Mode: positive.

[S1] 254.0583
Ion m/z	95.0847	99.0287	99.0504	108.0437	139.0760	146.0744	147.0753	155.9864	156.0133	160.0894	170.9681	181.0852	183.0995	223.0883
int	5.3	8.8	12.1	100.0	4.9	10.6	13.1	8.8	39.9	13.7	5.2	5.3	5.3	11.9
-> Likely formula C10H11N3O3S ([M+H]+, ion C10H12N3O3S+). RT 3.2 min.

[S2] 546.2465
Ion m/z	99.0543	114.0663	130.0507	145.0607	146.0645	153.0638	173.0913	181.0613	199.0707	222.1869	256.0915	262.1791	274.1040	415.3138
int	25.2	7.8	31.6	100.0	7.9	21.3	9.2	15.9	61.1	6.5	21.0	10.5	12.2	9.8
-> Low-mass fragments fit 173.0913 C7H13N2O3+, 99.0543 C4H7N2O+. RT 4.5 min.

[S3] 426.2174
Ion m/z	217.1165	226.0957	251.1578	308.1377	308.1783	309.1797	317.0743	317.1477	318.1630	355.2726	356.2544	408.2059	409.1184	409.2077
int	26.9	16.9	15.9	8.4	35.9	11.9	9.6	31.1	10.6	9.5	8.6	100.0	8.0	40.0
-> Precursor loses H2O to 408.2059. RT 5.3 min.

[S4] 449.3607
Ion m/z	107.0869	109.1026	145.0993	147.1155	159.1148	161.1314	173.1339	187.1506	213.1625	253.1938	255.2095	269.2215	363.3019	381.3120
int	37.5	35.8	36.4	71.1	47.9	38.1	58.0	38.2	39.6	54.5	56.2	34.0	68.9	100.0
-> Tentative composition C28H49O4+. This spectrum alone may not be enough to confirm it. RT 6.6 min.

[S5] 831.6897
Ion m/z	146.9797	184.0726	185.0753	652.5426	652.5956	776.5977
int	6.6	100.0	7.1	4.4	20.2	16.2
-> Likely formula C47H95N2O7P ([M+H]+, ion C47H96N2O7P+). Estimated probability 0.72. RT 7.5 min.
Annotated peaks: m/z 184.0726 C5H15NO4P+

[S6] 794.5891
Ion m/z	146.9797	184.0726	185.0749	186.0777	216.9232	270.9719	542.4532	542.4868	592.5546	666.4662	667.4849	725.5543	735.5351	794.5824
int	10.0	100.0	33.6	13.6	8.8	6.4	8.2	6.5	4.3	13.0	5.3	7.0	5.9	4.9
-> Likely the lipid PC 34:0;O2 (C42H84NO10P, [M+H]+). Estimated probability 0.76. RT 9.0 min.
Annotated peaks: m/z 146.9797 C3HNO6+•; m/z 184.0726 C5H15NO4P+; m/z 666.4662 C34H69NO9P+; m/z 667.4849 C35H72O9P+; m/z 794.5824 C42H85NO10P+ precursor

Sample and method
Source given for the study: animalia
Mass spectrometer: maXis
Preparation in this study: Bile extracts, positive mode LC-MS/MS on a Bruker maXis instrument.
Method: positive mode LC-MS/MS, maXis
Material: bile
Data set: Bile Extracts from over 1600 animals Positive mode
Tags: Bile Acids, Animals, Bile Salts
